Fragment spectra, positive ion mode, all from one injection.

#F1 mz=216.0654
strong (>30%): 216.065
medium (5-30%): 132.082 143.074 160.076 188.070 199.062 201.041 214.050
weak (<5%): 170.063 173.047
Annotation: Ion C12H10NO3+, likely [M+H]+ of C12H9NO3; structure open. It comes off at 198 s.

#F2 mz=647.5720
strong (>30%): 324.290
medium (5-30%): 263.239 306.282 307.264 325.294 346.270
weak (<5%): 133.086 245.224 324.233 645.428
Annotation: Tentative composition C40H75N2O4+. Confidence 0.62. It comes off at 463 s.
Assigned peaks: 307.264 C20H35O2+; 324.290 C20H38NO2+

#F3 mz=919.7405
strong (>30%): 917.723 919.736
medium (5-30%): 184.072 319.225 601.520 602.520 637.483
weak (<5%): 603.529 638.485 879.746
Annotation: Tentative composition C57H100NaO7+. It comes off at 607 s.

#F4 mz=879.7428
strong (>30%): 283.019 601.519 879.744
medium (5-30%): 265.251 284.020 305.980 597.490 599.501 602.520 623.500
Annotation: Tentative composition C57H99O6+. Much of the strong signal is not assigned to this ion. It comes off at 608 s.

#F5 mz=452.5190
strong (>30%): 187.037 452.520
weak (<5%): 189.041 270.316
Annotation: Tentative composition C31H66N+. It comes off at 618 s.

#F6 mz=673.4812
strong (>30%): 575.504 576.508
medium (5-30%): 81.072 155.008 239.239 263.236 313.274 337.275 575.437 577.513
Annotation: Probably PA 34:2, C37H69O8P, as [M+H]+. Another ion of the same compound would help confirm this. Confidence 0.81. It comes off at 627 s.
Assigned peaks: 263.236 C18H31O+; 313.274 C19H37O3+; 575.504 C37H67O4+ loss of H3PO4

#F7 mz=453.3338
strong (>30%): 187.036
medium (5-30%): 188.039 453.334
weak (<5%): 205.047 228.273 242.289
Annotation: Tentative composition C28H46NaO3+. Confidence 0.58. It comes off at 628 s.
Structure candidates for C28H46O3 [M+Na]+, most likely first: Cc1c(O)cc2c(c1C=O)OC(C)(CCCC(C)CCCC(C)CCCC(C)C)CC2: 0.11; Cc1cc(O)c(C=O)c2c1OC(C)(CCCC(C)CCCC(C)CCCC(C)C)CC2: 0.10; CC(=O)c1c(O)ccc2c1OC(C)(CCCC(C)CCCC(C)CCCC(C)C)CC2: 0.06; CC(=O)c1cc2c(cc1O)OC(C)(CCCC(C)CCCC(C)CCCC(C)C)CC2: 0.04; something else: 0.69
Assigned peaks: 187.036 C9H8NaO3+; 453.334 C28H46NaO3+ precursor

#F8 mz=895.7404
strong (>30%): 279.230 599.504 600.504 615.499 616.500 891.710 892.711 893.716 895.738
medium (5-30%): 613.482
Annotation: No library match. Formula: undetermined. It comes off at 647 s.

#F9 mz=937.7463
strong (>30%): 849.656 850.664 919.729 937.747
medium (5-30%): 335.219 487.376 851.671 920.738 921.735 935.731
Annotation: Tentative composition C57H102NaO8+. It comes off at 724 s.
Assigned peaks: 335.219 C18H32NaO4+; 849.656 C52H90NaO7+ loss of C5H12O; 850.664 C52H91NaO7+•; 851.671 C52H92NaO7+ loss of C5H10O; 937.747 C57H102NaO8+ precursor

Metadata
Source given for the study: food metagenome
MS platform: maXis
Material: Bread_multigrain
Food category: food_source_complex
Extract: ethanol-water (19:1)
Setting: solid material, frozen
Method: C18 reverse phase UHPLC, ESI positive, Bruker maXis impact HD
Project: GFOP - Food - Beverage - Data set 1
